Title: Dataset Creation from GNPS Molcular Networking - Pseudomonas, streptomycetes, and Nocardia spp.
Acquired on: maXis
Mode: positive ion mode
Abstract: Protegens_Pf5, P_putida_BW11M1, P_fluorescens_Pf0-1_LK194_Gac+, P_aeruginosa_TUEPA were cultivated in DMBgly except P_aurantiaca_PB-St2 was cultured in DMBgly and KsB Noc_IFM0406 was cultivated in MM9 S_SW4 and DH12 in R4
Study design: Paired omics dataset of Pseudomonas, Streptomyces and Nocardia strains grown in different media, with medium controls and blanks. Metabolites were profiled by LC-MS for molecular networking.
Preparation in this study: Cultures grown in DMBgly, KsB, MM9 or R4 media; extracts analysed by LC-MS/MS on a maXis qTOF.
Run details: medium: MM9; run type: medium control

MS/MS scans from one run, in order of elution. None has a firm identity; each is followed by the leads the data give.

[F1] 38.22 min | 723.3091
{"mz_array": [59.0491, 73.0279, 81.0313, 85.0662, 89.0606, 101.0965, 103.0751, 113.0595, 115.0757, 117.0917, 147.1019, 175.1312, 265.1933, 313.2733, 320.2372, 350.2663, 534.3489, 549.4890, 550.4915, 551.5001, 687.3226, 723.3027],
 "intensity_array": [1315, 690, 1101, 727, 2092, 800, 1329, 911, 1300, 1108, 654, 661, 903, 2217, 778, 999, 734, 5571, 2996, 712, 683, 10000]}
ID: Low-mass fragments fit 147.1019 C7H15O3+, 117.0917 C6H13O2+, 115.0757 C6H11O2+, 113.0595 C6H9O2+, 103.0751 C5H11O2+, 101.0965 C6H13O+, 73.0279 C3H5O2+, 59.0491 C3H7O+. No confident formula. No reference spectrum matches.

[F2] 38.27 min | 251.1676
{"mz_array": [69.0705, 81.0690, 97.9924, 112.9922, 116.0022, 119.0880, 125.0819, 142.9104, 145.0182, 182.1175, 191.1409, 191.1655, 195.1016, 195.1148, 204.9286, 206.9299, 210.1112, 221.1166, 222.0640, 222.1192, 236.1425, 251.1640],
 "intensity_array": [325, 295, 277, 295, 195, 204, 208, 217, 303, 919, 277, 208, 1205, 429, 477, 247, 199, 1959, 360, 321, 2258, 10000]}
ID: Mass differences fit C4H8 to 195.1016. No confident formula. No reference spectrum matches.

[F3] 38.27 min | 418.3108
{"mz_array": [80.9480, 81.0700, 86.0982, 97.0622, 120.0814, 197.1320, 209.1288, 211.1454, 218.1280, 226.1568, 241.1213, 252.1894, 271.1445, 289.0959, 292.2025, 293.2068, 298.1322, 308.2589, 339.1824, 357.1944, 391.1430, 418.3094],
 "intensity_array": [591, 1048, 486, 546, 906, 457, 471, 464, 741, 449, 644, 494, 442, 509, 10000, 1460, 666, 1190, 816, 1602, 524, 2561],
 "assignment": ["", "C6H9+", "", "", "C8H10N+", "C15H17+", "C11H17N2O2+", "", "", "", "", "", "", "", "C16H26N3O2+", "", "", "C19H34NO2+", "", "", "", "C24H40N3O3+ precursor"]}
ID: Tentative composition C24H40N3O3+. Estimated probability 0.61.

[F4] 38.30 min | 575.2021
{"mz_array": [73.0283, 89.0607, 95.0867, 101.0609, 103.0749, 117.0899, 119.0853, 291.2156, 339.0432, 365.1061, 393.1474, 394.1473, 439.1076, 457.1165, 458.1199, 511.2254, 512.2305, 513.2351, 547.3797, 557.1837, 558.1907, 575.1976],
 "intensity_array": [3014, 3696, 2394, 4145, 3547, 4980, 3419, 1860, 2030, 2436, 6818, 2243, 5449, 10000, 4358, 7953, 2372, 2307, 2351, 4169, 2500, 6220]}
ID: Low-mass fragments fit 119.0853 C9H11+, 73.0283 C3H5O2+. No confident formula. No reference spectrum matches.

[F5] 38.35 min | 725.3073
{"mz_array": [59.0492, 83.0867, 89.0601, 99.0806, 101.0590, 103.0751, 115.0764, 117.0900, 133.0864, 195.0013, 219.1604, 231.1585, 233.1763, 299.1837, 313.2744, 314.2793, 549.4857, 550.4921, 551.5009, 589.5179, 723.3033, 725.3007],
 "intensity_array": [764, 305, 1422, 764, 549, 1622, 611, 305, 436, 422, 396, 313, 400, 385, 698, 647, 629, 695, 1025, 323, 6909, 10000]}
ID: Low-mass fragments fit 133.0864 C6H13O3+, 103.0751 C5H11O2+, 99.0806 C6H11O+, 89.0601 C4H9O2+, 59.0492 C3H7O+. Commonly read as 89.0601 (polyethylene glycol unit), though other structures fit. No confident formula. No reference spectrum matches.

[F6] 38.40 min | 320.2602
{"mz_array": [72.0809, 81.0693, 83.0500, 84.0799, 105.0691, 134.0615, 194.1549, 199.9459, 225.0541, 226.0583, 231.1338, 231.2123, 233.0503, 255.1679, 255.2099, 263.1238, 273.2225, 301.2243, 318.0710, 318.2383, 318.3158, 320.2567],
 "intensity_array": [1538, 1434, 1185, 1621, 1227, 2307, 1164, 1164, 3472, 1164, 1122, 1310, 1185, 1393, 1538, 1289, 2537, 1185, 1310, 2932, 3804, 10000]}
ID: Low-mass fragments fit 72.0809 C4H10N+. No confident formula. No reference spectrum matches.

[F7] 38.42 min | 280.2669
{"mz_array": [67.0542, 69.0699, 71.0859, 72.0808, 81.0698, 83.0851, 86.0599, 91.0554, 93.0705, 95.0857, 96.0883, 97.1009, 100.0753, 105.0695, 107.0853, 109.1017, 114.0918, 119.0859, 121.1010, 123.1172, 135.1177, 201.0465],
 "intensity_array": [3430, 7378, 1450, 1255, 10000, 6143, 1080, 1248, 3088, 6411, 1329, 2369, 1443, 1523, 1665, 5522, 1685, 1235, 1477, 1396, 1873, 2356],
 "assignment": ["C5H7+", "C5H9+", "C5H11+", "C4H10N+", "C6H9+", "C6H11+", "C4H8NO+", "", "C7H9+", "C7H11+", "", "C7H13+", "C5H10NO+", "C8H9+", "C8H11+", "C8H13+", "C6H12NO+", "C9H11+", "C9H13+", "C9H15+", "C10H15+", ""]}
ID: Composition C18H34NO+; not identified further. Estimated probability 1.00.

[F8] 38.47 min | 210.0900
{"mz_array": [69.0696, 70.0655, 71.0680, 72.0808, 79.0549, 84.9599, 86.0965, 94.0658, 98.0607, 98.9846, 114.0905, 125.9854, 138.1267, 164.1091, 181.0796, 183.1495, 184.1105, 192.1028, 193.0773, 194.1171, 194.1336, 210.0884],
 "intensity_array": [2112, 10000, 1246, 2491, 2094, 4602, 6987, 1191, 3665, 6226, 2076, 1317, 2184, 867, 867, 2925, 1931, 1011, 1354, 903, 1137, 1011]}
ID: Mass differences fit C2H8NO4P to 69.0696. Low-mass fragments fit 94.0658 C6H8N+, 86.0965 C5H12N+, 79.0549 C6H7+, 72.0808 C4H10N+, 70.0655 C4H8N+, 69.0696 C5H9+. Commonly read as 86.0965 (leucine or isoleucine immonium), 70.0655 (proline immonium), though other structures fit. No confident formula. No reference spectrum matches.

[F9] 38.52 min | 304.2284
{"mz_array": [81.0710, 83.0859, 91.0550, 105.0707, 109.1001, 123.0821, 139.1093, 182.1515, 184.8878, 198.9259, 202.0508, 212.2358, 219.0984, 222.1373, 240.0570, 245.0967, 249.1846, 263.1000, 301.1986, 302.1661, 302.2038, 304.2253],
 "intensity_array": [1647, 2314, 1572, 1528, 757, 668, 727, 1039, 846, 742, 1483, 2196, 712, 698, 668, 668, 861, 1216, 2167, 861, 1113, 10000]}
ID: Composition C17H31NNaO2+; not identified further. This ion alone may not settle the call.

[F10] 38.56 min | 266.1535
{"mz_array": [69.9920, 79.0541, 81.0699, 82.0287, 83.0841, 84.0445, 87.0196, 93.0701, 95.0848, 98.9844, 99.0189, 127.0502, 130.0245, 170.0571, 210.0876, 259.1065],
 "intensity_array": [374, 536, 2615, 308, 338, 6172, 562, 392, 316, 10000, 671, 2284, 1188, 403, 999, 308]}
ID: Low-mass fragments fit 84.0445 C4H6NO+, 81.0699 C6H9+, 79.0541 C6H7+. Commonly read as 84.0445 (glutamate or glutamine fragment), though other structures fit. No confident formula. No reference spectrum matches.

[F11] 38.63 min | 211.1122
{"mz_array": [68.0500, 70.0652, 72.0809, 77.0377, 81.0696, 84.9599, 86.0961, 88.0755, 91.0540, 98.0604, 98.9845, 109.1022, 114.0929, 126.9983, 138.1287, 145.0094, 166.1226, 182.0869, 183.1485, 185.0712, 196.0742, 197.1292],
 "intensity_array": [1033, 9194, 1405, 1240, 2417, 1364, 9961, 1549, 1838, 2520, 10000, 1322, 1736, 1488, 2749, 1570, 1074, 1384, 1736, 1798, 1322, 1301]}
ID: Low-mass fragments fit 91.0540 C7H7+, 88.0755 C4H10NO+, 86.0961 C5H12N+, 72.0809 C4H10N+. Commonly read as 91.0540 (benzyl or tropylium), 86.0961 (leucine or isoleucine immonium), though other structures fit. No confident formula. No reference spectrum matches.

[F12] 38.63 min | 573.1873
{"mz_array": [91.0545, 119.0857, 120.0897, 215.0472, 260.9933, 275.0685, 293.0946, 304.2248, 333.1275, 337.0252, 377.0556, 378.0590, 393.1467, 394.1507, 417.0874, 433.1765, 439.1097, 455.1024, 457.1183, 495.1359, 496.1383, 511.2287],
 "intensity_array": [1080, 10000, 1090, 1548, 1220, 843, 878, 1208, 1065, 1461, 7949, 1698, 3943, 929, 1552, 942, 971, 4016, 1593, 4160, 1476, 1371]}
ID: Mass differences fit C6H6 to 495.1359. Low-mass fragments fit 119.0857 C9H11+, 91.0545 C7H7+. No confident formula. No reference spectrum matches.

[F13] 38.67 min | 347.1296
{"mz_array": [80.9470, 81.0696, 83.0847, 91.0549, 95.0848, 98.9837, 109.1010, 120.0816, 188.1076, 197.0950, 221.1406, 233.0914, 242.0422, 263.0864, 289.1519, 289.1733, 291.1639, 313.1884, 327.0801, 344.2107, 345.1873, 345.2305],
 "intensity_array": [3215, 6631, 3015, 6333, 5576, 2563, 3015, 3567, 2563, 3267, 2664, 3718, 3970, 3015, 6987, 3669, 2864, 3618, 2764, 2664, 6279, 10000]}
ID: Low-mass fragments fit 120.0816 C8H10N+, 109.1010 C8H13+, 91.0549 C7H7+, 81.0696 C6H9+. Commonly read as 120.0816 (phenylalanine immonium), 91.0549 (benzyl or tropylium), though other structures fit. No confident formula. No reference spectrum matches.

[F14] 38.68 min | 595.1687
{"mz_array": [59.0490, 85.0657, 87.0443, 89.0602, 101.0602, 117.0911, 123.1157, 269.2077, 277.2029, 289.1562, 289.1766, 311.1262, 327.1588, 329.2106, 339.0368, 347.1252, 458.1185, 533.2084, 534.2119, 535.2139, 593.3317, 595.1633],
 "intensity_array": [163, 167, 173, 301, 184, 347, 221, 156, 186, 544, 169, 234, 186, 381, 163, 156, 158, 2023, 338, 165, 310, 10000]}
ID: Tentative composition C25H32NaO15+.

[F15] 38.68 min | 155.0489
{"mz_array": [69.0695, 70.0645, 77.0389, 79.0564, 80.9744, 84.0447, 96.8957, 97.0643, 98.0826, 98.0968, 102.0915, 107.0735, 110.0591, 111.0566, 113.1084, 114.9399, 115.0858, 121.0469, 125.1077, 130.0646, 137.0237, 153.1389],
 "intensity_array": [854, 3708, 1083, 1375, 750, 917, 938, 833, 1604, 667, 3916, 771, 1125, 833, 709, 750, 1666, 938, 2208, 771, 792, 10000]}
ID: Low-mass fragments fit 77.0389 C6H5+. No confident formula. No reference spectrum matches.

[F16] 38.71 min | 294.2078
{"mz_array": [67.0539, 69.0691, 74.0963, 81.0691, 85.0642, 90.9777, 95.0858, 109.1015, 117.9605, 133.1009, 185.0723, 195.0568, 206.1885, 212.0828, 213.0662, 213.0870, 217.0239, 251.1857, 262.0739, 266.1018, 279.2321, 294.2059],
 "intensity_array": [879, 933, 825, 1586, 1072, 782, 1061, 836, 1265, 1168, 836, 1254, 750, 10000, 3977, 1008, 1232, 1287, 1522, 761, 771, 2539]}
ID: Low-mass fragments fit 133.1009 C10H13+, 109.1015 C8H13+, 95.0858 C7H11+, 74.0963 C4H12N+, 67.0539 C5H7+. No confident formula. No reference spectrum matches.

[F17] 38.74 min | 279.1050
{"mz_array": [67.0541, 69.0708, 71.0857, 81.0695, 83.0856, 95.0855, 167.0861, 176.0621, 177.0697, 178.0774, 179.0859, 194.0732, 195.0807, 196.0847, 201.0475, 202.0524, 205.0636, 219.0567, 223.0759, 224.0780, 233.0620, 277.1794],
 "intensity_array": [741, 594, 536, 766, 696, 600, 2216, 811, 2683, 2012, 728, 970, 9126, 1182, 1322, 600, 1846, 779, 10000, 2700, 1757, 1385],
 "assignment": ["C5H7+", "", "", "C6H9+", "", "", "C13H11+", "", "C14H9+", "C14H10+•", "C14H11+", "", "C14H11O+ (C4H4O2 lost)", "", "", "", "", "", "C15H11O2+ (C3H4O lost)", "", "", ""]}
ID: C18H15O3+; most likely C18H14O3 as [M+H]+. No structure assigned. Estimated probability 0.88.
Chance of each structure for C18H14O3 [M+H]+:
33% 2-ethoxy-3-phenylnaphthalene-1,4-dione, CCOC1=C(c2ccccc2)C(=O)c2ccccc2C1=O
12% 2-ethoxy-6-phenylnaphthalene-1,4-dione, CCOC1=CC(=O)c2cc(-c3ccccc3)ccc2C1=O
5% 2-(4-ethoxyphenyl)naphthalene-1,4-dione, CCOc1ccc(C2=CC(=O)c3ccccc3C2=O)cc1
3% 2-ethoxy-5-phenylnaphthalene-1,4-dione, CCOC1=CC(=O)c2c(cccc2-c2ccccc2)C1=O
47% not listed

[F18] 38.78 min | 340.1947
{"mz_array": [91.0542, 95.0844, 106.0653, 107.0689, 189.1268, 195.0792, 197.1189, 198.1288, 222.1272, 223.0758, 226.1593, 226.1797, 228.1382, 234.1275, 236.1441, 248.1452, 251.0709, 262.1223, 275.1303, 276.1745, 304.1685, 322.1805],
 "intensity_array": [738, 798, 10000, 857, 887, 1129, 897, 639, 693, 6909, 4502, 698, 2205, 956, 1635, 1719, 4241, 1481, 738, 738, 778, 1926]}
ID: Probably not a sample metabolite as such: calcium adduct ion, CaC18H31NONa+. Estimated probability 0.50.

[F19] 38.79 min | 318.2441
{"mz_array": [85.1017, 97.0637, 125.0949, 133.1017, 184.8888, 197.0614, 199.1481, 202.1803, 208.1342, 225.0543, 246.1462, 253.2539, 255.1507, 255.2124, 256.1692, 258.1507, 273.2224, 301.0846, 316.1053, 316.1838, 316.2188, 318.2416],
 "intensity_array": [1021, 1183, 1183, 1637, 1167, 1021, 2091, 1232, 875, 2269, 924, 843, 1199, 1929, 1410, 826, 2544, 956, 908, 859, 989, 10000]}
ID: Tentative composition C18H33NNaO2+. This ion alone may not settle the call.

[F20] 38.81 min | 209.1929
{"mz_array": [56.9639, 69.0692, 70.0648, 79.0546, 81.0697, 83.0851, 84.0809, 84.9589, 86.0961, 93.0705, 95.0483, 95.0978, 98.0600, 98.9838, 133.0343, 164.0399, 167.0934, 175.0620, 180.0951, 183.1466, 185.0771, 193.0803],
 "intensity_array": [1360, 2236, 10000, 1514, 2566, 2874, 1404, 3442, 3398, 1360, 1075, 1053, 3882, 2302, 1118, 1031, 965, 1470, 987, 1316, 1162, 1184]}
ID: No confident formula. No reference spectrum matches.

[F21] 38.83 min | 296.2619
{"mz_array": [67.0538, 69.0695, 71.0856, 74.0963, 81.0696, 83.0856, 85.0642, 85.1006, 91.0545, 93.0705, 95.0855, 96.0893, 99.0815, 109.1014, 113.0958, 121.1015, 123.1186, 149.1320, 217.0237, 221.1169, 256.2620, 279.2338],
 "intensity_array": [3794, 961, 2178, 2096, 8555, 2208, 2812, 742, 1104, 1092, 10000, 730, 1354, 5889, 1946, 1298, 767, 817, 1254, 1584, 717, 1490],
 "assignment": ["C5H7+", "C5H9+", "C5H11+", "", "C6H9+", "C6H11+", "C5H9O+", "C6H13+", "C7H7+", "C7H9+", "C7H11+", "", "C6H11O+", "C8H13+", "C7H13O+", "C9H13+", "", "C11H17+", "", "", "", ""]}
ID: Tentative composition C18H34NO2+. Estimated probability 0.79.

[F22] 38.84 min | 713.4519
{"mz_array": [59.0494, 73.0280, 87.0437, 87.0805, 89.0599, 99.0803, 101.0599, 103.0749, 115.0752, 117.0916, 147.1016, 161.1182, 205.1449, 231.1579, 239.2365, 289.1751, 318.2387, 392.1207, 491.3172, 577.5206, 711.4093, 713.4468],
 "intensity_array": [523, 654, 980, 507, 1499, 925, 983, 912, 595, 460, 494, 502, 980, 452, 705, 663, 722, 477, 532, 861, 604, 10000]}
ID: Low-mass fragments fit 147.1016 C7H15O3+, 117.0916 C6H13O2+, 115.0752 C6H11O2+, 101.0599 C5H9O2+, 99.0803 C6H11O+, 89.0599 C4H9O2+, 87.0805 C5H11O+, 87.0437 C4H7O2+, 73.0280 C3H5O2+, 59.0494 C3H7O+. Commonly read as 89.0599 (polyethylene glycol unit), though other structures fit. No confident formula. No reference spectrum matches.
